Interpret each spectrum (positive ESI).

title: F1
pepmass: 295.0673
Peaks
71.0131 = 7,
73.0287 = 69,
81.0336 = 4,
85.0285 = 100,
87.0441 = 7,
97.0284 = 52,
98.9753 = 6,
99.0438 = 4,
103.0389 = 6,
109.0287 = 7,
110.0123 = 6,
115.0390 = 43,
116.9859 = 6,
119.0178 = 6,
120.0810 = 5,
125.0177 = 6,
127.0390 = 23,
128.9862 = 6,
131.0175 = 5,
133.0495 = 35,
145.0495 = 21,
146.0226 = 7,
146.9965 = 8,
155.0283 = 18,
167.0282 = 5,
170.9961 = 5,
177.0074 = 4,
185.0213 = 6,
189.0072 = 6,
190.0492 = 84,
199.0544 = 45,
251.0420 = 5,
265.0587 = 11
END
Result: Ranked ion formulas (unconfirmed): C11H11N4O6+, score 0.66. If right, neutral C11H10N4O6, [M+H]+. Under C11H11N4O6+: assigned ions: 251.0420 C9H7N4O5+, 190.0492 C10H8NO3+, 127.0390 C6H7O3+, 120.0810 C8H10N+, 115.0390 C5H7O3+, 109.0287 C6H5O2+, 103.0389 C4H7O3+, 99.0438 C5H7O2+, 97.0284 C5H5O2+, 87.0441 C4H7O2+, 85.0285 C4H5O2+, 81.0336 C5H5O+, 73.0287 C3H5O2+, 71.0131 C3H3O2+. Elutes at 4.0 min.

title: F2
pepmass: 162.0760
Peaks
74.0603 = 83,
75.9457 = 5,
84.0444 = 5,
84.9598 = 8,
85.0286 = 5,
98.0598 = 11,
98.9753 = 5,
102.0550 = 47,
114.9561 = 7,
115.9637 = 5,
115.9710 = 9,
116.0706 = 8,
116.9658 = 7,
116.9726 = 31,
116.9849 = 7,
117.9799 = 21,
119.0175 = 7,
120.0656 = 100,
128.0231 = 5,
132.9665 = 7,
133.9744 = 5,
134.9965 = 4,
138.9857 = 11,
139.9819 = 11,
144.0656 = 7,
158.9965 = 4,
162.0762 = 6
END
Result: C6H12NO4+; most likely C6H11NO4 as [M+H]+. No structure assigned. This scan alone may not settle the call. Elutes at 2.4 min.
Annotated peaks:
- 162.0762: precursor
- 144.0656: C6H10NO3+ (loss of H2O)
- 120.0656: C4H10NO3+ (loss of C2H2O)
- 116.0706: C5H10NO2+ (loss of CH2O2)
- 102.0550: C4H8NO2+ (loss of C2H4O2)
- 98.0598: C5H8NO+ (loss of CH2O2 + H2O)
- 85.0286: C4H5O2+ (loss of C2H7NO2)
- 84.0444: C4H6NO+ (loss of C2H6O3)
- 74.0603: C3H8NO+ (loss of C3H4O3)

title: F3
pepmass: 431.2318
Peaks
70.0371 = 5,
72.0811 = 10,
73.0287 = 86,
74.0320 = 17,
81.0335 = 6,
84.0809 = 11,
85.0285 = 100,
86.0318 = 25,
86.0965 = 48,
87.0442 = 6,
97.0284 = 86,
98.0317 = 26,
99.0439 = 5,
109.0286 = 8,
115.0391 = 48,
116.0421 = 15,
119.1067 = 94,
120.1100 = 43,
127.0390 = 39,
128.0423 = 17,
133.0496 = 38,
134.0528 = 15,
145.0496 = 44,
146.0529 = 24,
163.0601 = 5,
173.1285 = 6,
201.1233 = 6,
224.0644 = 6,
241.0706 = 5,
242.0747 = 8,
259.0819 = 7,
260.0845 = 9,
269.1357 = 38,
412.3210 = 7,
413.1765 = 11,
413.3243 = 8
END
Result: Ion formula C17H36NO11+; adduct and structure open. What was isolated is the M+1 isotope of that ion. Elutes at 8.2 min.

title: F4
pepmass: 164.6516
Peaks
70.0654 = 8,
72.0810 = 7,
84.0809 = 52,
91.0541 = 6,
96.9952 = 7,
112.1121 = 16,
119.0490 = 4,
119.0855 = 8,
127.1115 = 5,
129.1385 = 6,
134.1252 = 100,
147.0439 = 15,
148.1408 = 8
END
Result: No confident match or formula. Elutes at 7.9 min.

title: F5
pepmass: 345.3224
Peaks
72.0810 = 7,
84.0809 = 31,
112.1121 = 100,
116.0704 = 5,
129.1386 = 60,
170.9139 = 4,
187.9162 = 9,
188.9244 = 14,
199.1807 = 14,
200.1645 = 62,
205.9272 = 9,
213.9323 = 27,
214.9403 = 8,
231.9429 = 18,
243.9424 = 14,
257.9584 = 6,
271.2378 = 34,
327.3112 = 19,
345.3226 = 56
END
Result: C18H41N4O2+; most likely C18H40N4O2 as [M+H]+. No structure assigned. This scan alone may not settle the call. Elutes at 5.2 min.
Annotated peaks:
- 345.3226: precursor
- 327.3112: C18H39N4O+ (loss of H2O)
- 271.2378: C15H31N2O2+ (loss of C3H10N2)
- 200.1645: C11H22NO2+
- 199.1807: C11H23N2O+
- 129.1386: C7H17N2+
- 116.0704: C5H10NO2+
- 112.1121: C7H14N+
- 84.0809: C5H10N+
- 72.0810: C4H10N+
Ranked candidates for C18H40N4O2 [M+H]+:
- CCCCCC(O)CC(=O)NCCCNCCCCNCCCN (in silico): 0.14
- something else: 0.86

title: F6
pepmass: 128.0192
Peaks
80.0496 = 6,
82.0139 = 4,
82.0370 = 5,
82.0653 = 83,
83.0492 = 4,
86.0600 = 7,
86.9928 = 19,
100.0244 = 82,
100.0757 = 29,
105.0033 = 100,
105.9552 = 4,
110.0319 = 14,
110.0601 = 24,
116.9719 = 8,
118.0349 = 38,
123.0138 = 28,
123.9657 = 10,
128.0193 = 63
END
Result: Reads as magnesium adduct ion (MgC3H6NO3+). Elutes at 0.7 min.

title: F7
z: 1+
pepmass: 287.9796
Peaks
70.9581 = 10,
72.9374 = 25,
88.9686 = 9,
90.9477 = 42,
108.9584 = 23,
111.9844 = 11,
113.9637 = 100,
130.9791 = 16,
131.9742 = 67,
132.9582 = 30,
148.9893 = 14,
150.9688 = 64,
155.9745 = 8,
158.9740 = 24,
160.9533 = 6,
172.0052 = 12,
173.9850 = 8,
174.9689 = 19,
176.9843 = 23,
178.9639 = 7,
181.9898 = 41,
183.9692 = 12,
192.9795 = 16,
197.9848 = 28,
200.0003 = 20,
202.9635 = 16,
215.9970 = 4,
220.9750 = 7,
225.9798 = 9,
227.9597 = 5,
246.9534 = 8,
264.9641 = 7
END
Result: Likely inorganic or metal-containing ion. Elutes at 6.0 min.

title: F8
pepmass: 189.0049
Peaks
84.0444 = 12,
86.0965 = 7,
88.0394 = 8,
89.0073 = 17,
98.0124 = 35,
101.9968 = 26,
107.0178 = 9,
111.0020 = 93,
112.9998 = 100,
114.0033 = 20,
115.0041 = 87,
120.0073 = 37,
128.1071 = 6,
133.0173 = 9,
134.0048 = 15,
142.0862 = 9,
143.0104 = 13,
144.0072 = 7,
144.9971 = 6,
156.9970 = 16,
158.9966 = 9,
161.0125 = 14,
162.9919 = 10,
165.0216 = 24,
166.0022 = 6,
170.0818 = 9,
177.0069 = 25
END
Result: Neutral losses: C2H2O3 to 115.0041. By mass alone: 88.0394 C3H6NO2+, 84.0444 C4H6NO+. Elutes at 6.1 min.

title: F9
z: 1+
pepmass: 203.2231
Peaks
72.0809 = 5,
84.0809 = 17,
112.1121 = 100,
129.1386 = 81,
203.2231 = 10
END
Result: [M+H]+ of C10H26N4: Spermine, NCCCNCCCCNCCCN. Some main peaks are unassigned, so the spectrum may be mixed. Elutes at 6.5 min.

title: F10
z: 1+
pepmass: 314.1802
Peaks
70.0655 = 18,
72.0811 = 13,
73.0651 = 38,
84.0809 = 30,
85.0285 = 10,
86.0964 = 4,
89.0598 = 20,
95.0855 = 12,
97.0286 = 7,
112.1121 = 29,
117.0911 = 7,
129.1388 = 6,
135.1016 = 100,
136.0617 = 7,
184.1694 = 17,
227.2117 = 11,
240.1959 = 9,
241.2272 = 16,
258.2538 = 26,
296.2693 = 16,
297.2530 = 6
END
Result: Ranked ion formulas (unconfirmed): C12H28NO8+, score 0.25. By mass alone: 135.1016 C6H15O3+, 129.1388 C7H17N2+, 117.0911 C6H13O2+, 112.1121 C7H14N+, 97.0286 C5H5O2+, 95.0855 C7H11+, 89.0598 C4H9O2+, 85.0285 C4H5O2+, 84.0809 C5H10N+, 73.0651 C4H9O+, 72.0811 C4H10N+, 70.0655 C4H8N+. Often a marker: 89.0598 (polyethylene glycol unit), 84.0809 (lysine or pipecolate immonium), 70.0655 (proline immonium); isomers are possible. Elutes at 7.6 min.

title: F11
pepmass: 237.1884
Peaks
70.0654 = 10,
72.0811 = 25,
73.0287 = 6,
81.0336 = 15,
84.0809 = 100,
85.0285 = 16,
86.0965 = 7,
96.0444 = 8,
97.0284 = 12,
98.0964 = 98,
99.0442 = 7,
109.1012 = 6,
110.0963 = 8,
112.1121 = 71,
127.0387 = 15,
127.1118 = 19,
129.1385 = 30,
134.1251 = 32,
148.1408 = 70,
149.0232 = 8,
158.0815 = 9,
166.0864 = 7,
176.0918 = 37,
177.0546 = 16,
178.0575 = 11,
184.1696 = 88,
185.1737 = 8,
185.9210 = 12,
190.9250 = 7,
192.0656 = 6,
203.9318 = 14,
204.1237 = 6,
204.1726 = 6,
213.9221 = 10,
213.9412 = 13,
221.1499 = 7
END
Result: Not annotated. Elutes at 7.4 min.

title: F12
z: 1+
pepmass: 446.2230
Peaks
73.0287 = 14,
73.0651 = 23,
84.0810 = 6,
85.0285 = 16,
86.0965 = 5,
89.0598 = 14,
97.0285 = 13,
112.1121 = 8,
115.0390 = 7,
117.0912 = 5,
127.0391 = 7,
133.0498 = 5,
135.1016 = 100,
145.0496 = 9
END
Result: Ranked ion formulas (unconfirmed): C17H36NO12+, score 0.88. Under C17H36NO12+: fragment formulas: 145.0496 C6H9O4+, 135.1016 C6H15O3+, 133.0498 C5H9O4+, 127.0391 C6H7O3+, 117.0912 C6H13O2+, 115.0390 C5H7O3+, 97.0285 C5H5O2+, 89.0598 C4H9O2+, 85.0285 C4H5O2+, 73.0651 C4H9O+, 73.0287 C3H5O2+. Elutes at 7.7 min.

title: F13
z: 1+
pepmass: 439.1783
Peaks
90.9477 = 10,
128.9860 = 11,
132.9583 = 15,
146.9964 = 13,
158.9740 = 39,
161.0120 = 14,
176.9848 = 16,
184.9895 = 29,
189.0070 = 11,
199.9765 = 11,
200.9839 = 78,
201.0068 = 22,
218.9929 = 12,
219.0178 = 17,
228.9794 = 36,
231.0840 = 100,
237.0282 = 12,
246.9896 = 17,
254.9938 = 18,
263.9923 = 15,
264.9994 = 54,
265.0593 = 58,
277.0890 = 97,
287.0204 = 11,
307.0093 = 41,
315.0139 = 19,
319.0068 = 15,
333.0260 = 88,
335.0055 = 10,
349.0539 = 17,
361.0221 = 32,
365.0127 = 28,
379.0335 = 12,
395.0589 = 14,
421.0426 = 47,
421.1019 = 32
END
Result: Tentative composition C16H32NaO12+. This ion alone may not settle the call. Elutes at 1.8 min.

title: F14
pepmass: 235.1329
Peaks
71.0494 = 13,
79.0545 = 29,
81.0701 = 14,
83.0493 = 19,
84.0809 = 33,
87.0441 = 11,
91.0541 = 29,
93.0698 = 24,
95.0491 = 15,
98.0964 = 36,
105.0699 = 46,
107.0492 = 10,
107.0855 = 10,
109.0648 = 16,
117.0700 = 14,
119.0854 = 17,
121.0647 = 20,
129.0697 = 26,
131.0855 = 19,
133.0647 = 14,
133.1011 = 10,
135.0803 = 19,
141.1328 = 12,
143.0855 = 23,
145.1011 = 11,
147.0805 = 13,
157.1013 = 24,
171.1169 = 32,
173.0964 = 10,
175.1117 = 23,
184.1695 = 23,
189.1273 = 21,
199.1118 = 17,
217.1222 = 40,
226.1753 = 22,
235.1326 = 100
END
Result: Neutral losses: H2O to 217.1222, CH2O2 to 189.1273, C2H4O2 to 175.1117, CH2O2 + H2O to 171.1169. By mass alone: 171.1169 C13H15+, 157.1013 C12H13+, 145.1011 C11H13+, 143.0855 C11H11+, 135.0803 C9H11O+, 133.1011 C10H13+, 131.0855 C10H11+, 129.0697 C10H9+, 121.0647 C8H9O+, 119.0854 C9H11+, 117.0700 C9H9+, 109.0648 C7H9O+, 107.0855 C8H11+, 107.0492 C7H7O+, 105.0699 C8H9+, 98.0964 C6H12N+, 95.0491 C6H7O+, 93.0698 C7H9+, 91.0541 C7H7+, 87.0441 C4H7O2+, 84.0809 C5H10N+, 83.0493 C5H7O+, 81.0701 C6H9+, 79.0545 C6H7+, 71.0494 C4H7O+. Often a marker: 91.0541 (benzyl or tropylium), 84.0809 (lysine or pipecolate immonium); isomers are possible. Elutes at 8.0 min.

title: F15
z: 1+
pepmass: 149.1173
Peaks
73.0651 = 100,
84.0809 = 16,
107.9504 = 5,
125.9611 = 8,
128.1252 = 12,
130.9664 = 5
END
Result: By mass alone: 84.0809 C5H10N+, 73.0651 C4H9O+. Often a marker: 84.0809 (lysine or pipecolate immonium); isomers are possible. Elutes at 7.9 min.

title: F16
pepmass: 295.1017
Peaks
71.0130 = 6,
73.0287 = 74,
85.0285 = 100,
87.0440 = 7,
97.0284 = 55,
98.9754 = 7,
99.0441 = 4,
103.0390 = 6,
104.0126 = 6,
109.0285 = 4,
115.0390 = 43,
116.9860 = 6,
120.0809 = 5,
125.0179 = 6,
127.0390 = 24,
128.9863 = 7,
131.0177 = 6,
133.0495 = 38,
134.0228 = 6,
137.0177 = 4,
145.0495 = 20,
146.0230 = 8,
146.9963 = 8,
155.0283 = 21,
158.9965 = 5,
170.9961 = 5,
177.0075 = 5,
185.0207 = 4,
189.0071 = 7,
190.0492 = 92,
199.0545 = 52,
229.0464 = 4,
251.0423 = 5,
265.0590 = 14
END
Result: Neutral losses: C6H10O5 to 133.0495, C6H12O6 to 115.0390. By mass alone: 127.0390 C6H7O3+, 115.0390 C5H7O3+, 103.0390 C4H7O3+, 97.0284 C5H5O2+, 87.0440 C4H7O2+, 85.0285 C4H5O2+, 73.0287 C3H5O2+, 71.0130 C3H3O2+. Elutes at 4.0 min.

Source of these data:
Organism: Solanum lycopersicum
Mass spectrometer: Q Exactive
Preparation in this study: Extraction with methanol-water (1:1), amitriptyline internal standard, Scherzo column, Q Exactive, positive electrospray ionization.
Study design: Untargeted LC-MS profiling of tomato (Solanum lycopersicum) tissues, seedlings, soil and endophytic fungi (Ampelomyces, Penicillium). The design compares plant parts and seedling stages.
Sample: method: Scherzo column, positive ESI, Q Exactive; time: 48h; material: Seedling; extract: methanol-water (1:1)
Study: Tomato Endophyte Positive Mode
Keywords: Tomato, Endophyte
